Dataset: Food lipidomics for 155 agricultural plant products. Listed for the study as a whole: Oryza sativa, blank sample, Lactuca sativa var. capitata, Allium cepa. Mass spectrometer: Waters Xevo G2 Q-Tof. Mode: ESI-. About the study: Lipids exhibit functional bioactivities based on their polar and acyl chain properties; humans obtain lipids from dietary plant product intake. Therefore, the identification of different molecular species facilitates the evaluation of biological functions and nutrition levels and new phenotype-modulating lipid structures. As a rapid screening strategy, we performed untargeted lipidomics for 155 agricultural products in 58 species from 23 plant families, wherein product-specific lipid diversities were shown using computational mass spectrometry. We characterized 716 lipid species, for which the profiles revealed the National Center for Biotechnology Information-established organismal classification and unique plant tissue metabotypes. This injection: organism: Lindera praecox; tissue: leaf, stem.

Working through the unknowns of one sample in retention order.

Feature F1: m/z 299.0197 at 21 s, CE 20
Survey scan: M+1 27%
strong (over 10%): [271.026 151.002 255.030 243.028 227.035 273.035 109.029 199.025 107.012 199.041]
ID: Ion formula probably C15H7O7-. May be an in-source fragment. Confidence 0.85.
Peak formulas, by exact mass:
- m/z 243.028 C13H7O5- (loss of C2O2)
- m/z 227.035 C13H7O4- (loss of C2O3)
- m/z 199.041 C12H7O3- (loss of C3O4)

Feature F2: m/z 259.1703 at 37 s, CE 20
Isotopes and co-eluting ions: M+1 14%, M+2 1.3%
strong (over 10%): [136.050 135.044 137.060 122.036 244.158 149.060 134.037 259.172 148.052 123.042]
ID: Ion C17H23O2-, likely [M-H]- of C17H24O2; structure open. Confidence 0.94.
Candidates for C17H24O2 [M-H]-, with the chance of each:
- CC(C)=CCCC(C)=CCc1cc(O)cc(C)c1O 0.06
- CC(C)=CCCC(C)=CCc1c(O)cc(C)cc1O 0.05
- CC(C)=CCCC1(C)CCc2cc(O)cc(C)c2O1 0.05
- CC(C)=CCCC(C)=CCc1c(C)cc(O)cc1O 0.04
- not listed 0.80
Peak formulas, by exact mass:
- m/z 259.172 C17H23O2- precursor
- m/z 149.060 C9H9O2-
- m/z 137.060 C8H9O2-
- m/z 135.044 C8H7O2-

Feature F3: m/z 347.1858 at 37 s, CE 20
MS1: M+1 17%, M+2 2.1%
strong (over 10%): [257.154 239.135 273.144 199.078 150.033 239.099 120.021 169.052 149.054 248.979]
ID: Ion formula probably C20H27O5-. A better scan would help confirm this. Some main peaks are unassigned, so the spectrum may be mixed.

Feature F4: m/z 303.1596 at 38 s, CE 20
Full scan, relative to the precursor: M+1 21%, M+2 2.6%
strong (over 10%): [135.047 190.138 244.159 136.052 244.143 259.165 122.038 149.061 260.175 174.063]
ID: Ion formula probably C18H23O4-. Confidence 0.64.
Peak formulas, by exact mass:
- m/z 149.061 C9H9O2-
- m/z 135.047 C8H7O2-

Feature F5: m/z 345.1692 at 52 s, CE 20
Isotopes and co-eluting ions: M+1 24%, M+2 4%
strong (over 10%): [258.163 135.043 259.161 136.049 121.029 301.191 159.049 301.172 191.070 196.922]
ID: Ion formula probably C20H25O5-. Some main peaks are unassigned, so the spectrum may be mixed.

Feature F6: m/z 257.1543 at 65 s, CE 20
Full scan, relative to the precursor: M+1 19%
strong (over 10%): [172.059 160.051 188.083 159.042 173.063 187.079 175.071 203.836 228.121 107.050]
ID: Ion formula probably C17H21O2-. Some main peaks are unassigned, so the spectrum may be mixed.

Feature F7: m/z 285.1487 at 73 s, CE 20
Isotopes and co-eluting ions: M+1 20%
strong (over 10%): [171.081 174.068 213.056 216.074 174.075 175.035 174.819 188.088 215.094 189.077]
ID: Ion formula probably C18H21O3-. Confidence 0.74.
Peak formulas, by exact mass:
- m/z 213.056 C13H9O3- (loss of C5H12)
- m/z 171.081 C12H11O-

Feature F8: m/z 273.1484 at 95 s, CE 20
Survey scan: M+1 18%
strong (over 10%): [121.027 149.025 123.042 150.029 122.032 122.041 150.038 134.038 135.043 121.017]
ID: Ion formula probably C17H21O3-. Some main peaks are unassigned, so the spectrum may be mixed.

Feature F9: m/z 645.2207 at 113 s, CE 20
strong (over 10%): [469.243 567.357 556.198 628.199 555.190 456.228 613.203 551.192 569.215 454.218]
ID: Precursor loses NH3 to 628.199.

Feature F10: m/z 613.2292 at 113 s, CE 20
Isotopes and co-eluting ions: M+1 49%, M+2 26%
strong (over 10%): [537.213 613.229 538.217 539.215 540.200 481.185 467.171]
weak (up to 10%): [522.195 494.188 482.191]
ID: Precursor loses C5H8O4 to 481.185, C6H10O4 to 467.171.

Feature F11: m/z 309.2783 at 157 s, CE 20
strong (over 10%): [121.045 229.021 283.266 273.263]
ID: Ion formula probably C20H37O2-. Some main peaks are unassigned, so the spectrum may be mixed.

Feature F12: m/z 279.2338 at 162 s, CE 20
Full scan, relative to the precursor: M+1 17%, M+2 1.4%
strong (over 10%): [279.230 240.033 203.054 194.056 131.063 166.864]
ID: Ion formula probably C18H31O2-. A better scan would help confirm this. Some main peaks are unassigned, so the spectrum may be mixed.

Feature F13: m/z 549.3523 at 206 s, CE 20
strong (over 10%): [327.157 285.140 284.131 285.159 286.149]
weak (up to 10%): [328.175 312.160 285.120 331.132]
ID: Formula candidates: C30H49N2O7- 0.13.

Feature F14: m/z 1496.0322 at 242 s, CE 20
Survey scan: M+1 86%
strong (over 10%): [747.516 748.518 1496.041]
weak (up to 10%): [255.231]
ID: Ion formula C80H153O20P2-; adduct and structure open. Another ion of the same compound would help confirm this. Some main peaks are unassigned, so the spectrum may be mixed.

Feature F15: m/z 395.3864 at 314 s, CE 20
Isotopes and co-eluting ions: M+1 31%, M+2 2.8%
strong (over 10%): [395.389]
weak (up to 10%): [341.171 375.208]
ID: Ion formula C26H51O2-; adduct and structure open. A better scan would help confirm this.

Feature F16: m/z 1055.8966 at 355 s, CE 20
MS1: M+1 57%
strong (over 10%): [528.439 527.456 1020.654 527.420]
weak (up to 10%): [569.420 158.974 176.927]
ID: Ion formula C70H119O6-; adduct and structure open. Another ion of the same compound would help confirm this. Some main peaks are unassigned, so the spectrum may be mixed.

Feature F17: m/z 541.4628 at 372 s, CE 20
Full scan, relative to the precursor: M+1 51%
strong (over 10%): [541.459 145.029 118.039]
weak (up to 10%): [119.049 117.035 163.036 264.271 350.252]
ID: [M-H]- of C36H62O3; a weak lead is heptacosyl 3-(4-hydroxyphenyl)prop-2-enoate, CCCCCCCCCCCCCCCCCCCCCCCCCCCOC(=O)C=Cc1ccc(O)cc1 or something close to it. Confidence 0.61.
Candidates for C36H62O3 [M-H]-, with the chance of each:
- heptacosyl 3-(4-hydroxyphenyl)prop-2-enoate, CCCCCCCCCCCCCCCCCCCCCCCCCCCOC(=O)C=Cc1ccc(O)cc1 0.61
- not listed 0.39
Peak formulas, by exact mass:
- m/z 541.459 C36H61O3- precursor
- m/z 145.029 C9H5O2-
- m/z 119.049 C8H7O-
- m/z 117.035 C8H5O-

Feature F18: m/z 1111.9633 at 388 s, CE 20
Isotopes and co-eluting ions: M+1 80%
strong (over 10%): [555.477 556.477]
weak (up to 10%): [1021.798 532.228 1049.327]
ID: Ion formula C74H127O6-; adduct and structure open. Another ion of the same compound would help confirm this. Some main peaks are unassigned, so the spectrum may be mixed.

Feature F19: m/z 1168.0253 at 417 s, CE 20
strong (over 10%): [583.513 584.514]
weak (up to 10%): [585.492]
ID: Ion formula C78H135O6-; adduct and structure open. Another ion of the same compound would help confirm this. Some main peaks are unassigned, so the spectrum may be mixed.

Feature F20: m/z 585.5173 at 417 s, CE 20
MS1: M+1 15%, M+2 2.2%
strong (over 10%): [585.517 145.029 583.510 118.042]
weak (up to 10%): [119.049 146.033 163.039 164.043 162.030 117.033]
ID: [M-H]- of C39H68O3; a weak lead is triacontyl 3-(4-hydroxyphenyl)prop-2-enoate, CCCCCCCCCCCCCCCCCCCCCCCCCCCCCCOC(=O)C=Cc1ccc(O)cc1 or something close to it. The selected precursor is its M+2 isotope peak. Confidence 0.58.

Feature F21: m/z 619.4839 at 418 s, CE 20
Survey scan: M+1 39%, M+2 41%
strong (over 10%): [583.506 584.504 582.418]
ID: [M+Cl]- of C39H68O3; a weak lead is triacontyl 3-(4-hydroxyphenyl)prop-2-enoate, CCCCCCCCCCCCCCCCCCCCCCCCCCCCCCOC(=O)C=Cc1ccc(O)cc1 or something close to it. Another ion of the same compound would help confirm this. Confidence 0.64.
Peak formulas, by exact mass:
- m/z 583.506 C39H67O3- (loss of HCl)

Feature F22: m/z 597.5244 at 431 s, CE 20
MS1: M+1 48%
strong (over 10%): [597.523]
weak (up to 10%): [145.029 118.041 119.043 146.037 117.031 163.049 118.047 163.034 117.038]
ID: Ion formula probably C40H69O3-. Another ion of the same compound would help confirm this. Confidence 0.51.
Peak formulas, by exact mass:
- m/z 597.523 C40H69O3- precursor
- m/z 145.029 C9H5O2-

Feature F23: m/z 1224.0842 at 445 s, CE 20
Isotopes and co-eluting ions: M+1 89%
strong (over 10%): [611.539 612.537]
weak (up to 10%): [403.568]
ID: Ion formula C82H143O6-; adduct and structure open. Another ion of the same compound would help confirm this. Some main peaks are unassigned, so the spectrum may be mixed.

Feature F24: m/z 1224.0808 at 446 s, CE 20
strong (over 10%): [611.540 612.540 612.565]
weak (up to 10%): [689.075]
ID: Ion formula C82H143O6-; adduct and structure open. Another ion of the same compound would help confirm this. Some main peaks are unassigned, so the spectrum may be mixed.

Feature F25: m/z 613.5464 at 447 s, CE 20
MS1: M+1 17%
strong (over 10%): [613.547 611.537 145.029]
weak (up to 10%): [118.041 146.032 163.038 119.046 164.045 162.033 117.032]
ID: [M-H]- of C41H72O3; a weak lead is Randilongin, CCCCCCCCCCCCCCCCCCCCCCCCCCCCCCCCOC(=O)C=Cc1ccc(O)cc1 or something close to it. The selected precursor is its M+2 isotope peak. Confidence 0.62.
